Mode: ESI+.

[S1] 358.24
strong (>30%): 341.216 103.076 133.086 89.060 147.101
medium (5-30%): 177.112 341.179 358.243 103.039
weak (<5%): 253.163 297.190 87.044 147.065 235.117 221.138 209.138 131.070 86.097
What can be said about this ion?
Fragments with one fitting formula: 103.076 C5H11O2+, 103.039 C4H7O3+, 89.060 C4H9O2+. Possible markers: 89.060 (polyethylene glycol unit). It comes off at 3.1 min.

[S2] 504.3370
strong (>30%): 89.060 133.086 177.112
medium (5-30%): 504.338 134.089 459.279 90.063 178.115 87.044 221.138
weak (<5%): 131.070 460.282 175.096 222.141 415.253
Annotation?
Fragments with one fitting formula: 89.060 C4H9O2+, 87.044 C4H7O2+. Possible markers: 89.060 (polyethylene glycol unit). It comes off at 3.2 min.

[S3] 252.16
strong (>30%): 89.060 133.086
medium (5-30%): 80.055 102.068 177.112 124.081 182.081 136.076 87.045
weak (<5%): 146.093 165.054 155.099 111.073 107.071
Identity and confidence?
Fragments with one fitting formula: 89.060 C4H9O2+, 87.045 C4H7O2+. Possible markers: 89.060 (polyethylene glycol unit). It comes off at 3.2 min.

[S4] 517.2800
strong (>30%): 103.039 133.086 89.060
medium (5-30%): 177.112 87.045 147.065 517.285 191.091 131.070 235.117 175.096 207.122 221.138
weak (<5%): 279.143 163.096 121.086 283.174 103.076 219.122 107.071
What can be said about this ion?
Fragments with one fitting formula: 103.039 C4H7O3+, 89.060 C4H9O2+, 87.045 C4H7O2+. Possible markers: 89.060 (polyethylene glycol unit). It comes off at 3.2 min.

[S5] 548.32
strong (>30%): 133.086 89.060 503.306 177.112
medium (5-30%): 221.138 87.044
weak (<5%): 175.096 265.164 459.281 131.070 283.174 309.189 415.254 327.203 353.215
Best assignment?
Fragments with one fitting formula: 89.060 C4H9O2+, 87.044 C4H7O2+. Possible markers: 89.060 (polyethylene glycol unit). It comes off at 3.3 min.

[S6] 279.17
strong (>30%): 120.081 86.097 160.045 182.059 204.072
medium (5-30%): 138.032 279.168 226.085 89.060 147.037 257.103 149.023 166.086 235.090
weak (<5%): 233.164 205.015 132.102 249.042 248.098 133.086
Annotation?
Fragments with one fitting formula: 120.081 C8H10N+, 89.060 C4H9O2+, 86.097 C5H12N+. Possible markers: 120.081 (phenylalanine immonium), 86.097 (leucine or isoleucine immonium). It comes off at 3.3 min.

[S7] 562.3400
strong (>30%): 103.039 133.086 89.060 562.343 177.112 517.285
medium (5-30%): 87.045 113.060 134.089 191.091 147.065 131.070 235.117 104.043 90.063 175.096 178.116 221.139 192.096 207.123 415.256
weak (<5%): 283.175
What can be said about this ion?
Fragments with one fitting formula: 113.060 C6H9O2+, 103.039 C4H7O3+, 89.060 C4H9O2+, 87.045 C4H7O2+. Possible markers: 89.060 (polyethylene glycol unit). It comes off at 3.3 min.

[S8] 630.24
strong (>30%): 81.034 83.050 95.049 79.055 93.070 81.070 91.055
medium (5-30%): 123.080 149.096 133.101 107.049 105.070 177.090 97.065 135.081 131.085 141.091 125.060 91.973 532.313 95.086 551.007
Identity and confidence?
Fragments with one fitting formula: 131.085 C10H11+, 105.070 C8H9+, 95.086 C7H11+, 93.070 C7H9+, 91.055 C7H7+, 83.050 C5H7O+, 81.070 C6H9+, 81.034 C5H5O+, 79.055 C6H7+. Possible markers: 91.055 (benzyl or tropylium). It comes off at 3.3 min.

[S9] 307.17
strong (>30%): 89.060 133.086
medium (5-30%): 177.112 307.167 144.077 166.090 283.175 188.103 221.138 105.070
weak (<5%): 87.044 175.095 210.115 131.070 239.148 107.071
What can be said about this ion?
Fragments with one fitting formula: 105.070 C8H9+, 89.060 C4H9O2+. Possible markers: 89.060 (polyethylene glycol unit). It comes off at 3.4 min.

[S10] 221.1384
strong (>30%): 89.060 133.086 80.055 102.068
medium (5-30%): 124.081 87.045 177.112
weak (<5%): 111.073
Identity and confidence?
Fragments with one fitting formula: 89.060 C4H9O2+, 87.045 C4H7O2+. Possible markers: 89.060 (polyethylene glycol unit). It comes off at 3.4 min.

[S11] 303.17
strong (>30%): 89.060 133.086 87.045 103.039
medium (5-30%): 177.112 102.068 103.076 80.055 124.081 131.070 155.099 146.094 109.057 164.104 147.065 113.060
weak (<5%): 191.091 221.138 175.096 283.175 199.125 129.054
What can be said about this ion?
Fragments with one fitting formula: 113.060 C6H9O2+, 103.076 C5H11O2+, 103.039 C4H7O3+, 89.060 C4H9O2+, 87.045 C4H7O2+. Possible markers: 89.060 (polyethylene glycol unit). It comes off at 3.4 min.

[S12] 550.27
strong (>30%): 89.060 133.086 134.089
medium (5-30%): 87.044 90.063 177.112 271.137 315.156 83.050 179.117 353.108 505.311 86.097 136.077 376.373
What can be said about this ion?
Fragments with one fitting formula: 89.060 C4H9O2+, 87.044 C4H7O2+, 86.097 C5H12N+, 83.050 C5H7O+. Possible markers: 89.060 (polyethylene glycol unit). It comes off at 3.4 min.

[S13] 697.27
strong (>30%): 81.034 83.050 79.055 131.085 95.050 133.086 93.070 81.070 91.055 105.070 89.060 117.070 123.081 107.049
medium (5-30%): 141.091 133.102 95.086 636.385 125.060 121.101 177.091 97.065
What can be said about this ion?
Fragments with one fitting formula: 131.085 C10H11+, 123.081 C8H11O+, 121.101 C9H13+, 117.070 C9H9+, 107.049 C7H7O+, 105.070 C8H9+, 97.065 C6H9O+, 95.086 C7H11+, 95.050 C6H7O+, 93.070 C7H9+, 91.055 C7H7+, 89.060 C4H9O2+, 83.050 C5H7O+, 81.070 C6H9+, 81.034 C5H5O+, 79.055 C6H7+. Possible markers: 91.055 (benzyl or tropylium), 89.060 (polyethylene glycol unit). It comes off at 3.4 min.

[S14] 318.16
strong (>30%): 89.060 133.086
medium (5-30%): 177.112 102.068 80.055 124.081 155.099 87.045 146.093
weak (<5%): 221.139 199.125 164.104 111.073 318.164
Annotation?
Fragments with one fitting formula: 89.060 C4H9O2+, 87.045 C4H7O2+. Possible markers: 89.060 (polyethylene glycol unit). It comes off at 3.4 min.

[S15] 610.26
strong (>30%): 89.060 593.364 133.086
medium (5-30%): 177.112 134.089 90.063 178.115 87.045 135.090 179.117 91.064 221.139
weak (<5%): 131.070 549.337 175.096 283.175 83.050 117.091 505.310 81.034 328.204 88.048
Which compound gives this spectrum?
Fragments with one fitting formula: 89.060 C4H9O2+, 87.045 C4H7O2+. Possible markers: 89.060 (polyethylene glycol unit). It comes off at 3.4 min.

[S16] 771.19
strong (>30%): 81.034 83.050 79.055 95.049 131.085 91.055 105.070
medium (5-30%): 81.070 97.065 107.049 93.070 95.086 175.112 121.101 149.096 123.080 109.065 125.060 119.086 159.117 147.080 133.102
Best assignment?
Fragments with one fitting formula: 159.117 C12H15+, 131.085 C10H11+, 121.101 C9H13+, 119.086 C9H11+, 109.065 C7H9O+, 105.070 C8H9+, 97.065 C6H9O+, 95.086 C7H11+, 95.049 C6H7O+, 93.070 C7H9+, 91.055 C7H7+, 83.050 C5H7O+, 81.070 C6H9+, 81.034 C5H5O+, 79.055 C6H7+. Possible markers: 91.055 (benzyl or tropylium). It comes off at 3.5 min.

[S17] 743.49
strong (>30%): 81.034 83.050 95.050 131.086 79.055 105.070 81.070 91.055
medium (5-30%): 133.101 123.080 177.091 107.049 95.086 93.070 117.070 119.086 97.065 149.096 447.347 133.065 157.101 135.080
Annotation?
Fragments with one fitting formula: 157.101 C12H13+, 131.086 C10H11+, 119.086 C9H11+, 117.070 C9H9+, 107.049 C7H7O+, 105.070 C8H9+, 97.065 C6H9O+, 95.086 C7H11+, 95.050 C6H7O+, 93.070 C7H9+, 91.055 C7H7+, 83.050 C5H7O+, 81.070 C6H9+, 81.034 C5H5O+, 79.055 C6H7+. Possible markers: 91.055 (benzyl or tropylium). It comes off at 3.5 min.

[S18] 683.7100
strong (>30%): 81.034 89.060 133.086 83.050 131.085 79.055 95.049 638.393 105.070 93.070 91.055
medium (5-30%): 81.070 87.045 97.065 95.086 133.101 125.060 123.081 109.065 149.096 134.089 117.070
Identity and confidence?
Fragments with one fitting formula: 131.085 C10H11+, 117.070 C9H9+, 105.070 C8H9+, 97.065 C6H9O+, 95.086 C7H11+, 95.049 C6H7O+, 93.070 C7H9+, 91.055 C7H7+, 89.060 C4H9O2+, 87.045 C4H7O2+, 83.050 C5H7O+, 81.070 C6H9+, 81.034 C5H5O+, 79.055 C6H7+. Possible markers: 91.055 (benzyl or tropylium), 89.060 (polyethylene glycol unit). It comes off at 3.5 min.

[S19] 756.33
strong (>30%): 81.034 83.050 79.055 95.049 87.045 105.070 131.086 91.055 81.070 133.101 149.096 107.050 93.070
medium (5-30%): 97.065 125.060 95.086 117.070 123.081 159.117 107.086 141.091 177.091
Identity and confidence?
Fragments with one fitting formula: 159.117 C12H15+, 131.086 C10H11+, 123.081 C8H11O+, 117.070 C9H9+, 107.086 C8H11+, 107.050 C7H7O+, 105.070 C8H9+, 97.065 C6H9O+, 95.086 C7H11+, 95.049 C6H7O+, 93.070 C7H9+, 91.055 C7H7+, 87.045 C4H7O2+, 83.050 C5H7O+, 81.070 C6H9+, 81.034 C5H5O+, 79.055 C6H7+. Possible markers: 91.055 (benzyl or tropylium). It comes off at 3.5 min.

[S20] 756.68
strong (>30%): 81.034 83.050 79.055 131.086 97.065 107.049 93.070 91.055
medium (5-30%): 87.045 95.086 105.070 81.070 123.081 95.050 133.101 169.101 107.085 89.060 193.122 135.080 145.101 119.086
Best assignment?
Fragments with one fitting formula: 169.101 C13H13+, 145.101 C11H13+, 131.086 C10H11+, 123.081 C8H11O+, 119.086 C9H11+, 107.085 C8H11+, 105.070 C8H9+, 97.065 C6H9O+, 95.086 C7H11+, 95.050 C6H7O+, 93.070 C7H9+, 91.055 C7H7+, 89.060 C4H9O2+, 87.045 C4H7O2+, 83.050 C5H7O+, 81.070 C6H9+, 81.034 C5H5O+, 79.055 C6H7+. Possible markers: 91.055 (benzyl or tropylium). It comes off at 3.5 min.

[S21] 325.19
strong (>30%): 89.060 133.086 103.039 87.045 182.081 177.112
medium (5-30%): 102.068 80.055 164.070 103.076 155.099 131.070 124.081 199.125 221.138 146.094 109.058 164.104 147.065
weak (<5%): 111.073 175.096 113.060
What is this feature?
Fragments with one fitting formula: 103.076 C5H11O2+, 103.039 C4H7O3+, 89.060 C4H9O2+, 87.045 C4H7O2+. Possible markers: 89.060 (polyethylene glycol unit). It comes off at 3.5 min.

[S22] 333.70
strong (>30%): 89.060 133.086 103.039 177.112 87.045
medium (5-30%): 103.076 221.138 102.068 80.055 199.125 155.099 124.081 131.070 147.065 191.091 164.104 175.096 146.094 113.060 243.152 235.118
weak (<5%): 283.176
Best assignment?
Fragments with one fitting formula: 103.076 C5H11O2+, 103.039 C4H7O3+, 89.060 C4H9O2+, 87.045 C4H7O2+. Possible markers: 89.060 (polyethylene glycol unit). It comes off at 3.5 min.

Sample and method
Sample origin: Homo sapiens
MS platform: Q Exactive
Sample: material: feces; method: Q Exactive
Dataset: AMG SeedGrant
